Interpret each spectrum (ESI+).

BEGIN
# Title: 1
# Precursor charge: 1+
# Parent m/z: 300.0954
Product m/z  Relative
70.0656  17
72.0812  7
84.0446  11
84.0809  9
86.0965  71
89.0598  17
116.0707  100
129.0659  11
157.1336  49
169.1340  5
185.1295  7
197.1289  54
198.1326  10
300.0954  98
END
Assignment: Fragments with one fitting formula: 129.0659 C5H9N2O2+, 116.0707 C5H10NO2+, 89.0598 C4H9O2+, 86.0965 C5H12N+, 84.0809 C5H10N+, 84.0446 C4H6NO+, 72.0812 C4H10N+, 70.0656 C4H8N+. Eluted at 1.7 min.

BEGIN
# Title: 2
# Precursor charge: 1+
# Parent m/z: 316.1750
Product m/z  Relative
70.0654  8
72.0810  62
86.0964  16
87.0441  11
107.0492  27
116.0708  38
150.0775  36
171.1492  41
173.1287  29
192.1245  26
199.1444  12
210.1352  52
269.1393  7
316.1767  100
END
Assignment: Fragments with one fitting formula: 173.1287 C8H17N2O2+, 171.1492 C9H19N2O+, 150.0775 C6H8N5+, 116.0708 C5H10NO2+, 107.0492 C7H7O+, 87.0441 C4H7O2+, 86.0964 C5H12N+, 72.0810 C4H10N+, 70.0654 C4H8N+. Eluted at 1.8 min.

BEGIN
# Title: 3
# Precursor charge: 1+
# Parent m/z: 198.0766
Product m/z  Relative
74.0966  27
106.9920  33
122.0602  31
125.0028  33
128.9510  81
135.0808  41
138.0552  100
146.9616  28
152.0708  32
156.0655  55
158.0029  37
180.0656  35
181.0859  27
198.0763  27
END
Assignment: The ion is C9H12NO4+. Eluted at 2.0 min.

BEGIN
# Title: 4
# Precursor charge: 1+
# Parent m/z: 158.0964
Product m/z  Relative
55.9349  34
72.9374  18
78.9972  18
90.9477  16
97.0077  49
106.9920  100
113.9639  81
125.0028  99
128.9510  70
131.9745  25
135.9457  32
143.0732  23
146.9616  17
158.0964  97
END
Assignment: The ion is C11H12N+. Possibly formed in the source. Much of the strong signal is not assigned to this ion. Eluted at 2.1 min.

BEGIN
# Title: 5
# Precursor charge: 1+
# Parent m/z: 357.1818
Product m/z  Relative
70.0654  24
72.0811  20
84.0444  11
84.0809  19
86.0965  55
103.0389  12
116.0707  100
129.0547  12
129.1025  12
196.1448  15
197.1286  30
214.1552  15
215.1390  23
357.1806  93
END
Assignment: Candidate ion formulas, none certain: C20H25N2O4+ (score 0.21, explains 91%). Fragments with one fitting formula: 129.1025 C6H13N2O+, 129.0547 C6H9O3+, 116.0707 C5H10NO2+, 103.0389 C4H7O3+, 86.0965 C5H12N+, 84.0809 C5H10N+, 84.0444 C4H6NO+, 72.0811 C4H10N+, 70.0654 C4H8N+. Eluted at 2.1 min.

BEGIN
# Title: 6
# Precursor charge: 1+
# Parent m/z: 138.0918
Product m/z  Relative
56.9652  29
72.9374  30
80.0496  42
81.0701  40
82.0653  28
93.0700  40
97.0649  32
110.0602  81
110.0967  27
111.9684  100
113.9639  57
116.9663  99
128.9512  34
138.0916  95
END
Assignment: The ion is C8H12NO+. A better scan would help confirm this. Eluted at 2.3 min.

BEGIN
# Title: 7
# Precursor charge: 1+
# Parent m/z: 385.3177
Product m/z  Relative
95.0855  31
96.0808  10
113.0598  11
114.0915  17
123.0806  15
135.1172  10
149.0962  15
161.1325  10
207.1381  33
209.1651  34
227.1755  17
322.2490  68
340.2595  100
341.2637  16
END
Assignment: Candidate ion formulas, none certain: C20H41N4O3+ (score 0.38, explains 92%). Mass differences fit C2H7N to 340.2595. Fragments with one fitting formula: 161.1325 C12H17+, 149.0962 C10H13O+, 135.1172 C10H15+, 123.0806 C8H11O+, 114.0915 C6H12NO+, 113.0598 C6H9O2+, 96.0808 C6H10N+, 95.0855 C7H11+. Eluted at 2.4 min.

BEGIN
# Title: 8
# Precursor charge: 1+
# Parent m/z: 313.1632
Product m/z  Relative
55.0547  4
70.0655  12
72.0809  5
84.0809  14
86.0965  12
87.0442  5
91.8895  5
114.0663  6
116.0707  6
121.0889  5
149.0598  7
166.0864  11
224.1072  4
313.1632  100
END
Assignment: Fragments with one fitting formula: 116.0707 C5H10NO2+, 114.0663 C4H8N3O+, 87.0442 C4H7O2+, 86.0965 C5H12N+, 84.0809 C5H10N+, 72.0809 C4H10N+, 70.0655 C4H8N+, 55.0547 C4H7+. Eluted at 2.5 min.

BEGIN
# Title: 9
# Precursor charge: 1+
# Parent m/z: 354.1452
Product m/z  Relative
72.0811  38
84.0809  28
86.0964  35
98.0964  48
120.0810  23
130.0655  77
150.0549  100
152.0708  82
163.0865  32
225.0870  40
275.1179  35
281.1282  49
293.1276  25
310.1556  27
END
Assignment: Likely formula C19H19N3O4 ([M+H]+, ion C19H20N3O4+). Eluted at 2.5 min.
Annotated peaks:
- 72.0811 C4H10N+
- 84.0809 C5H10N+
- 86.0964 C5H12N+
- 98.0964 C6H12N+
- 120.0810 C8H10N+
- 130.0655 C9H8N+
- 150.0549 C8H8NO2+
- 152.0708 C8H10NO2+
- 163.0865 C9H11N2O+
- 225.0870 C10H13N2O4+
- 275.1179 C18H15N2O+ (loss of CH5NO3)
- 281.1282 C17H17N2O2+ (loss of C2H3NO2)
- 310.1556 C18H20N3O2+ (loss of CO2)
Ranked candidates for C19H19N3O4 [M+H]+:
- Cc1ncc(CO)c(C2NC(C(=O)O)Cc3c2[nH]c2ccccc32)c1O: 36%
- Cc1ncc(CO)c(C=NC(Cc2c[nH]c3ccccc23)C(=O)O)c1O: 9%
- O=C(O)C1=CC(=CC=NC(Cc2c[nH]c3ccccc23)C(=O)O)CCN1: 7%
- something else: 48%

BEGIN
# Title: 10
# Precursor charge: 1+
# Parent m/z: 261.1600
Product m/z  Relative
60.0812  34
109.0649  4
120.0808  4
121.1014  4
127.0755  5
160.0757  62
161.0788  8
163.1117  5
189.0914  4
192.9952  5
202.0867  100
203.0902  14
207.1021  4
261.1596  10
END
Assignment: [M]+ of C15H21N2O2; best candidate, uncertain: COC(=O)C(Cc1c[nH]c2ccccc12)[N+](C)(C)C. Eluted at 2.5 min.
Annotated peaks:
- 60.0812 C3H10N+
- 109.0649 C7H9O+
- 120.0808 C8H10N+
- 121.1014 C9H13+
- 127.0755 C7H11O2+
- 160.0757 C10H10NO+
- 163.1117 C11H15O+ (loss of C4H6N2O)
- 189.0914 C12H13O2+ (loss of C3H8N2)
- 202.0867 C12H12NO2+ (loss of C3H9N)
- 261.1596 C15H21N2O2+ precursor
Ranked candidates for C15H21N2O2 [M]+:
- COC(=O)C(Cc1c[nH]c2ccccc12)[N+](C)(C)C: 59%
- something else: 41%

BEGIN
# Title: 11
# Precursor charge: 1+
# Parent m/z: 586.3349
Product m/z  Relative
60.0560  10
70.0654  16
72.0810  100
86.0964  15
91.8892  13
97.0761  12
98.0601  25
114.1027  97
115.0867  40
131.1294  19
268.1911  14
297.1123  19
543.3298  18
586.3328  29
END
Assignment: Mass differences fit HNCO to 543.3298. Fragments with one fitting formula: 131.1294 C5H15N4+, 115.0867 C5H11N2O+, 114.1027 C5H12N3+, 98.0601 C5H8NO+, 97.0761 C5H9N2+, 86.0964 C5H12N+, 72.0810 C4H10N+, 70.0654 C4H8N+. Eluted at 2.7 min.

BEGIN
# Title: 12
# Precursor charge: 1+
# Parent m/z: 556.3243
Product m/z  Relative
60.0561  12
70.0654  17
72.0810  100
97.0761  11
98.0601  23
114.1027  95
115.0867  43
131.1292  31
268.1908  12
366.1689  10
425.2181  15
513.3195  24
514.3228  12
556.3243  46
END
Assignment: Likely formula C28H41N7O5 ([M+H]+, ion C28H42N7O5+). Eluted at 2.7 min.
Annotated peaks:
- 70.0654 C4H8N+
- 72.0810 C4H10N+
- 97.0761 C5H9N2+
- 98.0601 C5H8NO+
- 114.1027 C5H12N3+
- 115.0867 C5H11N2O+
- 131.1292 C5H15N4+
- 268.1908 C15H26NO3+
- 425.2181 C23H29N4O4+
- 513.3195 C27H41N6O4+ (loss of HNCO)
- 556.3243 C28H42N7O5+ precursor

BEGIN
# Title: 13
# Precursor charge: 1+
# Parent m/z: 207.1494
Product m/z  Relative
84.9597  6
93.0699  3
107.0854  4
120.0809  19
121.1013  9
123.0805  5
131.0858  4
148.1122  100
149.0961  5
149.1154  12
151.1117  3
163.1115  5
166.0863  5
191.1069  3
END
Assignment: The ion is C12H19N2O+. A better scan would help confirm this. Eluted at 2.7 min.
Annotated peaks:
- 120.0809 C8H10N+ (loss of C4H9NO)
- 121.1013 C9H13+ (loss of C3H6N2O)
- 123.0805 C8H11O+ (loss of C4H8N2)
- 148.1122 C10H14N+ (loss of C2H5NO)
- 149.0961 C10H13O+ (loss of C2H6N2)
- 163.1115 C11H15O+ (loss of CH4N2)

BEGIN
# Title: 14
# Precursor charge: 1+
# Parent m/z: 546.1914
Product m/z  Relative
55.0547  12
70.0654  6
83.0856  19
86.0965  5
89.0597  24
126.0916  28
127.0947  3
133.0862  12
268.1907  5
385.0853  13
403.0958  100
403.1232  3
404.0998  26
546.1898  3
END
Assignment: Fragments with one fitting formula: 133.0862 C6H13O3+, 126.0916 C7H12NO+, 89.0597 C4H9O2+, 83.0856 C6H11+, 70.0654 C4H8N+, 55.0547 C4H7+. Eluted at 2.7 min.

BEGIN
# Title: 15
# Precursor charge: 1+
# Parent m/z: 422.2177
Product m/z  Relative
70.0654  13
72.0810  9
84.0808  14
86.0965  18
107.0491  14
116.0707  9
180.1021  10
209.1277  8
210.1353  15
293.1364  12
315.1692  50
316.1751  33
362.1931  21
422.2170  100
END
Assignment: Ion formula probably C22H32NO7+. A better scan would help confirm this. Eluted at 2.7 min.
Annotated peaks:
- 107.0491 C7H7O+
- 180.1021 C10H14NO2+
- 316.1751 C15H26NO6+
- 422.2170 C22H32NO7+ precursor

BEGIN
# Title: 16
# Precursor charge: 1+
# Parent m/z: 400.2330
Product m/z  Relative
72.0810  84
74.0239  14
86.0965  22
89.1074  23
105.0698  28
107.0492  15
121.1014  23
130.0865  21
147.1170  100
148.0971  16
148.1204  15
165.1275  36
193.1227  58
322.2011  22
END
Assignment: Ion formula probably C20H34NO7+. Eluted at 2.8 min.
Annotated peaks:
- 72.0810 C4H10N+
- 74.0239 C2H4NO2+
- 86.0965 C5H12N+
- 105.0698 C8H9+
- 107.0492 C7H7O+
- 121.1014 C9H13+
- 130.0865 C6H12NO2+
- 147.1170 C11H15+
- 148.0971 C6H14NO3+
- 165.1275 C11H17O+
- 193.1227 C12H17O2+
- 322.2011 C18H28NO4+ (loss of C2H6O3)

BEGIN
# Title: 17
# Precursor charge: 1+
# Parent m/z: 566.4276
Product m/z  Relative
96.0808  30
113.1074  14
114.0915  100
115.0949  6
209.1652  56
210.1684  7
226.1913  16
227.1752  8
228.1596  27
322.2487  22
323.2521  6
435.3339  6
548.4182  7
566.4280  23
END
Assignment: [M+H]+ of C30H55N5O5; best candidate, uncertain: O=C1CCCCCNC(=O)CCCCCNC(=O)CCCCCNC(=O)CCCCCNC(=O)CCCCCN1. Eluted at 2.9 min.
Annotated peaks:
- 96.0808 C6H10N+
- 113.1074 C6H13N2+
- 114.0915 C6H12NO+
- 209.1652 C12H21N2O+
- 226.1913 C12H24N3O+
- 227.1752 C12H23N2O2+
- 228.1596 C12H22NO3+
- 322.2487 C18H32N3O2+
- 435.3339 C24H43N4O3+
- 548.4182 C30H54N5O4+ (loss of H2O)
- 566.4280 C30H56N5O5+ precursor
Ranked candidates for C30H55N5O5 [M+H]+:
- O=C1CCCCCNC(=O)CCCCCNC(=O)CCCCCNC(=O)CCCCCNC(=O)CCCCCN1: 55%
- something else: 45%

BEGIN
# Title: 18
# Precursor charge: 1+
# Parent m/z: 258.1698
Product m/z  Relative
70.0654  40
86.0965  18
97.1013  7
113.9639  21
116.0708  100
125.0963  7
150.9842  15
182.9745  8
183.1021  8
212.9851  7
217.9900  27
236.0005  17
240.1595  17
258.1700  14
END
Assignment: Likely formula C13H23NO4 ([M+H]+, ion C13H24NO4+). Likely class: Carboxylic acids and derivatives. Eluted at 2.9 min.
Annotated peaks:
- 70.0654 C4H8N+
- 86.0965 C5H12N+
- 97.1013 C7H13+
- 116.0708 C5H10NO2+
- 125.0963 C8H13O+
- 183.1021 C10H15O3+ (loss of C3H9NO)
- 240.1595 C13H22NO3+ (loss of H2O)
- 258.1700 C13H24NO4+ precursor
Ranked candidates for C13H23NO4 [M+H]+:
- CCCCCC(O)CC(=O)N1CCCC1C(=O)O (in silico): 13%
- something else: 87%

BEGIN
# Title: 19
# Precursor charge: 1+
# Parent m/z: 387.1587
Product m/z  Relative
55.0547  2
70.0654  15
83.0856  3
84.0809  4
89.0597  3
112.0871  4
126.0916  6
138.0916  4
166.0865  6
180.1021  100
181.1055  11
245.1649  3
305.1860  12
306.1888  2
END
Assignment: Candidate ion formulas, none certain: C17H27N2O6S+ (score 0.14, explains 80%). Fragments with one fitting formula: 126.0916 C7H12NO+, 70.0654 C4H8N+. Eluted at 3.1 min.

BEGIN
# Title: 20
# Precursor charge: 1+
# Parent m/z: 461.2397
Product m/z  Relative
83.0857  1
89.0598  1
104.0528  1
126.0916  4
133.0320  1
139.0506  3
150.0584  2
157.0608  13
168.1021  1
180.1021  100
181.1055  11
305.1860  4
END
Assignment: Candidate ion formulas, none certain: C23H33N4O6+ (score 0.37, explains 88%). Fragments with one fitting formula: 157.0608 C6H9N2O3+. Eluted at 3.2 min.

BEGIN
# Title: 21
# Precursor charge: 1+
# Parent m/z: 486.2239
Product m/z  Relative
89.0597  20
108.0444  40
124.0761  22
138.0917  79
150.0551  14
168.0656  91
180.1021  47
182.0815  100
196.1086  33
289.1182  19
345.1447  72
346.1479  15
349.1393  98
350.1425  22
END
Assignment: Candidate ion formulas, none certain: C25H32N3O7+ (score 0.54, explains 94%). The first would be C25H31N3O7 as [M+H]+. Assuming C25H32N3O7+: fragment formulas: 349.1393 C17H21N2O6+, 345.1447 C18H21N2O5+, 289.1182 C15H17N2O4+, 196.1086 C9H14N3O2+, 182.0815 C9H12NO3+, 180.1021 C10H14NO2+, 168.0656 C8H10NO3+, 150.0551 C8H8NO2+, 138.0917 C8H12NO+, 124.0761 C7H10NO+, 108.0444 C6H6NO+. Eluted at 3.2 min.

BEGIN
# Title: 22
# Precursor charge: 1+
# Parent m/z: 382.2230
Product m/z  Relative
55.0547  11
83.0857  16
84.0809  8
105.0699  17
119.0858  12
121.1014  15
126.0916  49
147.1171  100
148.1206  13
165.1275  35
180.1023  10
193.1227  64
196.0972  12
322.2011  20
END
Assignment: Likely formula C20H31NO6 ([M+H]+, ion C20H32NO6+). Eluted at 3.3 min.
Annotated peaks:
- 55.0547 C4H7+
- 83.0857 C6H11+
- 84.0809 C5H10N+
- 105.0699 C8H9+
- 119.0858 C9H11+
- 121.1014 C9H13+
- 126.0916 C7H12NO+
- 147.1171 C11H15+
- 165.1275 C11H17O+
- 180.1023 C10H14NO2+
- 193.1227 C12H17O2+
- 196.0972 C10H14NO3+
- 322.2011 C18H28NO4+ (loss of C2H4O2)

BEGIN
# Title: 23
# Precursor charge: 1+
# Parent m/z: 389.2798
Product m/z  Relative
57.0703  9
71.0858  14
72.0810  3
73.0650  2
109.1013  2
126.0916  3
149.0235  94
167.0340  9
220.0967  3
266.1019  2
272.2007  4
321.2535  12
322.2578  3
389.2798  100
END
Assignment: Candidate ion formulas, none certain: C23H37N2O3+ (score 0.64, explains 86%). The first would be C23H36N2O3 as [M+H]+. Assuming C23H37N2O3+: peaks explained: 321.2535 C19H33N2O2+, 272.2007 C18H26NO+, 149.0235 C8H5O3+, 71.0858 C5H11+, 57.0703 C4H9+. Eluted at 3.3 min.

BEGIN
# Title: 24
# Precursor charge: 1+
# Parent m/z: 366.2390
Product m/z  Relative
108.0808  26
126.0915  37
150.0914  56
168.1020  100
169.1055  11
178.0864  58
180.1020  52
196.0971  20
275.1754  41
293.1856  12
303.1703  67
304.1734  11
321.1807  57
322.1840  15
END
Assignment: Candidate ion formulas, none certain: C19H32N3O4+ (score 0.70, explains 87%). The first would be C19H31N3O4 as [M+H]+. Assuming C19H32N3O4+: fragments: 321.1807 C17H25N2O4+, 303.1703 C17H23N2O3+, 293.1856 C16H25N2O3+, 275.1754 C16H23N2O2+, 196.0971 C10H14NO3+, 180.1020 C10H14NO2+, 178.0864 C10H12NO2+, 168.1020 C9H14NO2+, 150.0914 C9H12NO+, 126.0915 C7H12NO+, 108.0808 C7H10N+. Mass differences fit C2H7N to 321.1807, C3H9NO2 to 275.1754. Eluted at 3.3 min.

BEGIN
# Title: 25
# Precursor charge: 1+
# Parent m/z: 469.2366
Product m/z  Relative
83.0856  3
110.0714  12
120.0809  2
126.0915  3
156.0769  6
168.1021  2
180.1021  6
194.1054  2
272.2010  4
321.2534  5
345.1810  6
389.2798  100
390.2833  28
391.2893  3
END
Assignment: Mass differences fit SO3 to 389.2798. Fragments with one fitting formula: 156.0769 C6H10N3O2+, 110.0714 C5H8N3+. Eluted at 3.3 min.

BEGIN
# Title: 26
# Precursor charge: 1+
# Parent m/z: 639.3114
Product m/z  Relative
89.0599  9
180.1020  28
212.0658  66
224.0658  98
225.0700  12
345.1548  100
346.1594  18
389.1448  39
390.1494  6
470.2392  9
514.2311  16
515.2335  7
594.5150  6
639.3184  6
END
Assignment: Fragments with one fitting formula: 89.0599 C4H9O2+. Eluted at 3.4 min.

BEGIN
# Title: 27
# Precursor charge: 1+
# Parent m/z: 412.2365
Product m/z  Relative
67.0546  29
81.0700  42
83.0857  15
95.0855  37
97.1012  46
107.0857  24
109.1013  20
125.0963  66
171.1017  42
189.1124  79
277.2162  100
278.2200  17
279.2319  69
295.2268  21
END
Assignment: Ion formula probably C18H38NO7S+. Eluted at 3.4 min.
Annotated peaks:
- 67.0546 C5H7+
- 81.0700 C6H9+
- 83.0857 C6H11+
- 95.0855 C7H11+
- 97.1012 C7H13+
- 107.0857 C8H11+
- 109.1013 C8H13+
- 125.0963 C8H13O+
- 171.1017 C9H15O3+
- 189.1124 C9H17O4+

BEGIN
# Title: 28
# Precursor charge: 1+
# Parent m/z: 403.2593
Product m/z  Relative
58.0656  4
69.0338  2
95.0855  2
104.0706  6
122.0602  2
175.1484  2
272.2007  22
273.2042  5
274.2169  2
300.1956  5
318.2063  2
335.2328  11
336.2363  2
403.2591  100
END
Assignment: [M+H]+ of C23H34N2O4; best candidate, uncertain: Mandelicacidbenzylester, CC(C)(NC(=O)C1CCC2C3CCC4NC(=O)C=CC4(C)C3CCC12C)C(=O)O. Eluted at 3.6 min.
Annotated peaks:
- 58.0656 C3H8N+
- 69.0338 C4H5O+
- 95.0855 C7H11+
- 104.0706 C4H10NO2+
- 122.0602 C7H8NO+
- 175.1484 C13H19+
- 272.2007 C18H26NO+
- 274.2169 C18H28NO+
- 300.1956 C19H26NO2+
- 318.2063 C19H28NO3+ (loss of C4H7NO)
- 335.2328 C19H31N2O3+ (loss of C4H4O)
- 403.2591 C23H35N2O4+ precursor
Ranked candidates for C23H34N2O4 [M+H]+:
- Mandelicacidbenzylester, CC(C)(NC(=O)C1CCC2C3CCC4NC(=O)C=CC4(C)C3CCC12C)C(=O)O: 57%
- something else: 43%

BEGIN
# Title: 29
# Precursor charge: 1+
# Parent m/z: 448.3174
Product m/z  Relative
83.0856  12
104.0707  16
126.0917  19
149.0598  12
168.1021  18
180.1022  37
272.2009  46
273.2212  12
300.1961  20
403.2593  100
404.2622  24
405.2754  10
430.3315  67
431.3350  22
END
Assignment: Mass differences fit C2H7N to 403.2593. Fragments with one fitting formula: 126.0917 C7H12NO+, 104.0707 C4H10NO2+, 83.0856 C6H11+. Eluted at 3.6 min.

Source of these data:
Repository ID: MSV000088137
